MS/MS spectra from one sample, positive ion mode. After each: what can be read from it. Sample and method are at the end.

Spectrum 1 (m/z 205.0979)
tall, above 30% of base peak: [118.066 [C8H8N+]; 143.074 [C10H9N+•]; 144.081 [C10H10N+]; 146.062]
medium, 5-30%: [115.057; 117.061; 119.073; 130.066 [C9H8N+]; 132.084; 142.070; 147.070; 159.097; 170.062; 188.072 [C11H10NO2+]]
Assignment: Tentative composition C11H13N2O2+. A better scan would help confirm this. tR 0.7 min.

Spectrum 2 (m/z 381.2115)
tall, above 30% of base peak: [116.071 [C5H10NO2+]; 213.123 [C10H17N2O3+]]
medium, 5-30%: [110.076; 120.085; 141.106; 153.052 [C3H9N2O5+]; 162.077 [C6H12NO4+]; 166.056; 169.102 [C13H13+]; 185.065; 188.063; 214.134 [C13H16N3+]; 252.081; 286.145 [C17H20NO3+]]
Assignment: Tentative composition C18H29N4O5+. tR 0.8 min.
Possible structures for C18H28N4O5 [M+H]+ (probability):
CC(N)C(=O)N1CCCC1C(=O)N1CCCC1C(=O)N1CCCC1C(=O)O (in silico) 0.09
CC(NC(=O)C1CCCN1)C(=O)N1CCCC1C(=O)N1CCCC1C(=O)O (in silico) 0.03
something else 0.88

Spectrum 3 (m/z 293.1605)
tall, above 30% of base peak: [188.108 [C12H14NO+]; 234.112]
medium, 5-30%: [103.057; 120.080; 128.083 [C5H10N3O+]; 131.051 [C9H7O+]; 146.095; 170.098 [C12H12N+]; 188.070; 189.108; 235.114]
short, below 5%: [146.062 [C9H8NO+]; 149.064; 293.164 [C14H21N4O3+ precursor]]
Assignment: Likely formula C14H20N4O3 ([M+H]+, ion C14H21N4O3+). Class: Carboxylic acids and derivatives. tR 2.3 min.
Possible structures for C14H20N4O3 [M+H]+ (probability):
N=C(N)NCCCC(=O)NC(Cc1ccccc1)C(=O)O (in silico) 0.16
something else 0.84

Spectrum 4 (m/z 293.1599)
tall, above 30% of base peak: [188.106 [C10H12N4+•]; 234.112 [C13H16NO3+]]
medium, 5-30%: [120.083; 128.084; 131.053; 146.063; 146.093 [C5H12N3O2+]; 170.096 [C12H12N+]; 189.103 [C11H13N2O+]; 235.120 [C11H15N4O2+]]
short, below 5%: [132.042; 147.096; 149.065; 293.159 [C14H21N4O3+ precursor]]
Assignment: Likely formula C14H20N4O3 ([M+H]+, ion C14H21N4O3+). Class: Carboxylic acids and derivatives. tR 2.4 min.
Possible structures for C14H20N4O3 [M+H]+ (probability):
N=C(N)NCCCC(=O)NC(Cc1ccccc1)C(=O)O (in silico) 0.16
something else 0.84

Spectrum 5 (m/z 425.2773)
tall, above 30% of base peak: [213.124 [C10H17N2O3+]]
medium, 5-30%: [116.073; 183.153; 185.168; 214.128]
short, below 5%: [98.063; 185.126; 186.167; 195.116; 203.089; 211.149; 213.062; 224.109; 310.178]
Assignment: Likely formula C21H36N4O5 ([M+H]+, ion C21H37N4O5+). A better scan would help confirm this. tR 2.5 min.
Possible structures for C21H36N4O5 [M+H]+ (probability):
CC(C)CC(N)C(=O)NC(C(=O)N1CCCC1C(=O)N1CCCC1C(=O)O)C(C)C 0.21
CCC(C)C(N)C(=O)NC(C(=O)N1CCCC1C(=O)N1CCCC1C(=O)O)C(C)C (in silico) 0.04
something else 0.75

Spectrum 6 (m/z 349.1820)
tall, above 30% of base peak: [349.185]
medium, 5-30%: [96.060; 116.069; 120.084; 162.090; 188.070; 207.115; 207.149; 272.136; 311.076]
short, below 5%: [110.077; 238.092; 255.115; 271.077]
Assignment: Tentative composition C14H30NaO8+. This ion alone may not settle the call. tR 2.5 min.

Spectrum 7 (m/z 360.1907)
tall, above 30% of base peak: [120.082 [C8H10N+]; 213.123 [C10H17N2O3+]]
medium, 5-30%: [103.056; 116.074; 120.054; 141.105; 156.108; 160.088 [C9H10N3+]; 169.137; 170.053; 201.127 [C12H15N3+•]; 214.125; 217.134 [C13H17N2O+]; 245.131 [C14H17N2O2+]]
Assignment: Tentatively Phe-Pro-Pro, NC(Cc1ccccc1)C(=O)N1CCCC1C(=O)N1CCCC1C(=O)O or a related isomer (C19H25N3O4, [M+H]+). Class: Polypeptides. tR 2.9 min.
Possible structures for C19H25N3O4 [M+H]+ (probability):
Phe-Pro-Pro, NC(Cc1ccccc1)C(=O)N1CCCC1C(=O)N1CCCC1C(=O)O 0.70
something else 0.30

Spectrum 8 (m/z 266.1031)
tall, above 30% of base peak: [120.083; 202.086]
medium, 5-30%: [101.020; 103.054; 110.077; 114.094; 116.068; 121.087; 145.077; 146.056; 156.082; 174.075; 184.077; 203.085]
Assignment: Tentative composition C13H16NO5+. A better scan would help confirm this. Much of the strong signal is not assigned to this ion. tR 2.9 min.

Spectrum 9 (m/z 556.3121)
tall, above 30% of base peak: [213.122 [C8H15N5O2+•]; 310.177 [C15H24N3O4+]]
medium, 5-30%: [120.085; 126.057; 129.106; 195.118 [C15H15+]; 214.126; 215.145 [C15H19O+]; 219.143; 247.148 [C19H19+]; 248.135 [C8H18N5O4+]; 257.131 [C15H17N2O2+]; 288.089; 311.174 [C14H23N4O4+]]
Assignment: Likely formula C29H41N5O6 ([M+H]+, ion C29H42N5O6+). A better scan would help confirm this. tR 3.0 min.
Possible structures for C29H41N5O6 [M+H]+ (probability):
CC(C)C(NC(=O)C(N)Cc1ccccc1)C(=O)N1CCCC1C(=O)N1CCCC1C(=O)N1CCCC1C(=O)O (in silico) 0.08
CC(C)C(N)C(=O)NC(Cc1ccccc1)C(=O)N1CCCC1C(=O)N1CCCC1C(=O)N1CCCC1C(=O)O (in silico) 0.04
something else 0.88

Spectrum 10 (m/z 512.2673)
tall, above 30% of base peak: [126.024; 145.104 [C8H17S+]; 185.134 [C14H17+]; 199.147; 208.068; 211.149 [C16H19+]; 227.177; 253.196 [C19H25+]; 333.225; 458.237 [C26H36NO4S+]; 462.263; 476.250 [C26H38NO5S+]]
medium, 5-30%: [159.119; 271.204]
Assignment: Tentative composition C26H42NO7S+. Class: Steroids and steroid derivatives. A better scan would help confirm this. tR 3.8 min.

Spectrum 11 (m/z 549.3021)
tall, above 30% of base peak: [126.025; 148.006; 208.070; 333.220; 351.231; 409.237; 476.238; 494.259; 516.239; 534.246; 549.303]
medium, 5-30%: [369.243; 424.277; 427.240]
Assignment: Tentative composition C28H46NaO9+. This ion alone may not settle the call. tR 3.9 min.

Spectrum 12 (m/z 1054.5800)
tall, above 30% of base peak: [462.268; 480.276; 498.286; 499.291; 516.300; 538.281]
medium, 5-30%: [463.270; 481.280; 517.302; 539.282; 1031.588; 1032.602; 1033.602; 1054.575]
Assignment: The ion is C52H90N2NaO14S2+. The selected precursor is its M+1 isotope peak. tR 4.2 min.

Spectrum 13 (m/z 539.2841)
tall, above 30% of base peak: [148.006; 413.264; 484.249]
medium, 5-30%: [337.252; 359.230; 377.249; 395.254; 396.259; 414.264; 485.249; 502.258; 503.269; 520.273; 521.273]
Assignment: Tentatively Taurocholic acid, CC(CCC(=O)NCCS(=O)(=O)O)C1CCC2C3C(O)CC4CC(O)CCC4(C)C3CC(O)C12C or a related isomer (C26H45NO7S, [M+Na]+). Class: Steroids and steroid derivatives. The selected precursor is its M+1 isotope peak. tR 4.2 min.

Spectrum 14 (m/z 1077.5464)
tall, above 30% of base peak: [462.266; 463.269; 480.277; 498.288]
medium, 5-30%: [337.250 [C19H33N2O3+]; 464.273; 481.279; 499.291; 516.294]
short, below 5%: [462.154; 482.279; 517.299; 538.279; 560.258]
Assignment: Tentative composition C52H89N2O17S2+. This ion alone may not settle the call. tR 4.3 min.

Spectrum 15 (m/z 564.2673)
tall, above 30% of base peak: [126.023 [C2H8NO3S+]]
medium, 5-30%: [121.101 [C9H13+]; 128.037; 147.120; 149.137; 161.134 [C12H17+]; 175.145; 201.168 [C12H25S+]; 213.162; 215.179 [C16H23+]; 321.257 [C24H33+]; 339.269 [C24H35O+]; 464.282; 486.356]
Assignment: Likely formula C26H45NO8S2 ([M+H]+, ion C26H46NO8S2+). Class: Steroids and steroid derivatives. A better scan would help confirm this. tR 4.4 min.
Possible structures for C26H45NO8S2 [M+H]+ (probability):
taurolithocholate sulfate, CC(CCC(=O)NCCS(=O)(=O)O)C1CCC2C3CCC4CC(OS(=O)(=O)O)CCC4(C)C3CCC12C 0.34
CC(CCC(=O)NCCS(=O)(=O)O)C1CCC2C3C(O)CC4CC(S(=O)(=O)O)CCC4(C)C3CCC12C 0.14
something else 0.52

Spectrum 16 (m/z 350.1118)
tall, above 30% of base peak: [143.062 [C9H7N2+]; 189.065 [C10H9N2O2+]; 217.060 [C11H9N2O3+]; 304.105]
medium, 5-30%: [116.053; 135.047; 171.054 [C7H9NO4+•]; 172.055; 190.079; 199.054; 216.074; 218.065; 304.053; 305.116]
Assignment: Tentative composition C19H16N3O4+. tR 4.5 min.

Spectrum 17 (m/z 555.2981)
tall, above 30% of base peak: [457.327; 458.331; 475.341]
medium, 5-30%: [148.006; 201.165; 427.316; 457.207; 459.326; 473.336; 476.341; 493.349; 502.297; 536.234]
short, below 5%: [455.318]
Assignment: The ion is C27H48NaO8S+. A better scan would help confirm this. tR 4.7 min.

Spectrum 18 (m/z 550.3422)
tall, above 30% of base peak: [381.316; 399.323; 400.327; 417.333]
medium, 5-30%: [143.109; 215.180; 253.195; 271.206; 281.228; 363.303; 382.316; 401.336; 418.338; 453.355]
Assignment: The ion is C27H52NO8S+. tR 4.8 min.

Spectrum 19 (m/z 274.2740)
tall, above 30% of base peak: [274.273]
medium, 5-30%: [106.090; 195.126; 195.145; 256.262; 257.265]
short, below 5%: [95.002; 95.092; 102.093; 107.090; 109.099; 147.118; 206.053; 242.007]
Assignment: Tentative composition C16H36NO2+. tR 4.8 min.

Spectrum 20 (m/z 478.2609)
tall, above 30% of base peak: [126.024; 177.127 [C12H17O+]; 199.150 [C15H19+]; 208.064 [C7H14NO4S+]; 217.160 [C15H21O+]; 335.232; 353.245; 478.264 [C26H40NO5S+ precursor]]
medium, 5-30%: [147.118 [C11H15+]; 159.119 [C12H15+]; 161.100 [C8H17OS+]; 175.113 [C12H15O+]; 175.150 [C13H19+]; 354.250]
Assignment: Likely formula C26H39NO5S ([M+H]+, ion C26H40NO5S+). Class: Steroids and steroid derivatives. tR 4.8 min.
Possible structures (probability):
CC(CCC(=O)NCCS(=O)(=O)O)C1CCC2C3C=CC4=CC(=O)CCC4(C)C3CCC12C as [M+H]+ (in silico) 0.17
CC(CCC(=O)NCCS(=O)(=O)O)C1CCC2C3C(O)CC4=CC(=O)CCC4(C)C3CCC12C as [M+H-H2O]+ 0.06
something else 0.77

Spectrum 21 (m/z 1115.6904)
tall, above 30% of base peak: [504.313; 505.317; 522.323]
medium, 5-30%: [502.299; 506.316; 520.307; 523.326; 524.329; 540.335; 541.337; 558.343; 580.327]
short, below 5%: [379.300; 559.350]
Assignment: The ion is C58H103N2O14S2+. tR 4.9 min.

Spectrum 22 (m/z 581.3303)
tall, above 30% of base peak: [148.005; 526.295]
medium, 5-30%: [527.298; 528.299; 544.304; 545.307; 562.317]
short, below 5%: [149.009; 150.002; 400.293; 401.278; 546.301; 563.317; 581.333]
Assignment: The ion is C29H51NNaO7S+. The selected precursor is its M+1 isotope peak. tR 4.9 min.

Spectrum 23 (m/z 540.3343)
tall, above 30% of base peak: [126.024; 145.103 [C11H13+]; 159.117 [C12H15+]; 199.148 [C15H19+]; 201.166 [C15H21+]; 227.181 [C17H23+]; 250.114; 253.196 [C19H25+]; 379.300 [C27H39O+]; 504.312]
medium, 5-30%: [173.131; 213.165 [C16H21+]; 321.255; 505.315]
Assignment: The ion is C29H50NO6S+. Class: Steroids and steroid derivatives. tR 5.0 min.
Possible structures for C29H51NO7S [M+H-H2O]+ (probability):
CC(CCCC(C)C1CCC2C3C(O)CC4CC(O)CCC4(C)C3CC(O)C12C)C(=O)NCCS(=O)(=O)O 0.26
something else 0.74

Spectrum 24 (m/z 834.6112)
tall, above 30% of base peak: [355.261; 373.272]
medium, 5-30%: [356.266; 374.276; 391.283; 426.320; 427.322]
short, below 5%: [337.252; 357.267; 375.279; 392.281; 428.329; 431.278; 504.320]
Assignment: Tentative composition C48H84NO10+. This ion alone may not settle the call. tR 5.0 min.

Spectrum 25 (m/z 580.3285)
tall, above 30% of base peak: [148.004; 526.296; 544.304]
medium, 5-30%: [150.004 [C3H4NO6+]; 162.112 [C7H16NO3+]; 173.985 [C5H4NO4S+]; 524.278; 527.298; 542.293; 543.295; 545.317; 546.301; 562.303; 578.447]
Assignment: Tentatively CC(CCCC(C)C1CCC2C3C(O)CC4CC(O)CCC4(C)C3CC(O)C12C)C(=O)NCCS(=O)(=O)O or a related isomer (C29H51NO7S, [M+Na]+). Class: Steroids and steroid derivatives. tR 5.0 min.
Possible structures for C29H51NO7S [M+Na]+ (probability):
CC(CCCC(C)C1CCC2C3C(O)CC4CC(O)CCC4(C)C3CC(O)C12C)C(=O)NCCS(=O)(=O)O 0.10
CC(CCCC(C)C1CCC2C3C(O)CC4CC(O)CC(O)C4(C)C3CCC12C)C(=O)NCCS(=O)(=O)O 0.05
something else 0.85

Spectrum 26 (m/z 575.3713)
tall, above 30% of base peak: [126.024 [C5H6N2S+•]; 379.298; 504.315 [C29H46NO4S+]; 505.319]
medium, 5-30%: [145.103; 148.008 [C4H6NO3S+]; 162.116 [C10H14N2+•]; 173.132 [C13H17+]; 201.160 [C10H21N2O2+]; 253.196 [C19H25+]; 502.291; 504.239; 522.319; 542.295]
Assignment: Tentative composition C29H55N2O7S+. tR 5.0 min.
Possible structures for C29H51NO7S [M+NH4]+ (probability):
CC(CCCC(C)C1CCC2C3C(O)CC4CC(O)CCC4(C)C3CC(O)C12C)C(=O)NCCS(=O)(=O)O 0.39
something else 0.61

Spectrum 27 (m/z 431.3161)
tall, above 30% of base peak: [145.103 [C11H13+]; 171.118 [C13H15+]; 213.166 [C16H21+]; 227.181 [C17H23+]; 239.181 [C18H23+]; 253.195 [C19H25+]; 413.305 [C27H41O3+]]
medium, 5-30%: [147.119; 157.087 [C8H13O3+]; 157.103 [C12H13+]; 159.120; 211.149 [C16H19+]; 255.209; 281.226 [C21H29+]]
Assignment: Likely CC(CCCC(CO)C(=O)O)C1CCC2C3C(O)CC4CC(O)CCC4(C)C3CC(O)C12C or a close isomer (C27H46O6, [M+H-2H2O]+). Class: Steroids and steroid derivatives. tR 5.0 min.
Possible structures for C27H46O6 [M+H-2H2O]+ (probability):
CC(CCCC(CO)C(=O)O)C1CCC2C3C(O)CC4CC(O)CCC4(C)C3CC(O)C12C 0.30
CC(CCC(O)C(C)C(=O)O)C1CCC2C3C(O)CC4CC(O)CCC4(C)C3CC(O)C12C 0.07
CC(CC(O)CC(C)C1CCC2C3C(O)CC4CC(O)CCC4(C)C3CC(O)C12C)C(=O)O 0.04
something else 0.59

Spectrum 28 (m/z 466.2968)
tall, above 30% of base peak: [126.023 [C2H8NO3S+]; 397.309; 398.309]
medium, 5-30%: [107.086 [C8H11+]; 185.130; 187.151 [C11H23S+]; 201.164 [C15H21+]; 213.163 [C16H21+]; 227.179 [C17H23+]; 253.201 [C16H29S+]; 379.297; 395.290; 415.318; 466.296 [C26H44NO4S+ precursor]]
Assignment: The ion is C26H44NO4S+. A better scan would help confirm this. tR 5.3 min.

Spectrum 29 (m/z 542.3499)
tall, above 30% of base peak: [126.023 [C2H8NO3S+]; 201.164 [C15H21+]; 215.179 [C16H23+]; 381.314 [C27H41O+]; 441.333; 442.335; 459.341; 460.347; 506.328]
medium, 5-30%: [161.134 [C12H17+]; 175.150 [C13H19+]; 250.111 [C10H20NO4S+]; 382.319; 507.331]
Assignment: Tentatively 3alpha,7alpha-dihydroxy-5beta-cholestan-26-oyl taurine, CC(CCCC(C)C1CCC2C3C(O)CC4CC(O)CCC4(C)C3CCC12C)C(=O)NCCS(=O)(=O)O (C29H51NO6S, [M+H]+). tR 5.4 min.
Possible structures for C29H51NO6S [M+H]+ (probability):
3alpha,7alpha-dihydroxy-5beta-cholestan-26-oyl taurine, CC(CCCC(C)C1CCC2C3C(O)CC4CC(O)CCC4(C)C3CCC12C)C(=O)NCCS(=O)(=O)O 0.55
something else 0.45

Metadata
Source given for the study: animalia
Acquired on: maXis
Preparation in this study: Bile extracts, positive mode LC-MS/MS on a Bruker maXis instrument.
Method: positive mode LC-MS/MS, maXis
Material: bile
Study: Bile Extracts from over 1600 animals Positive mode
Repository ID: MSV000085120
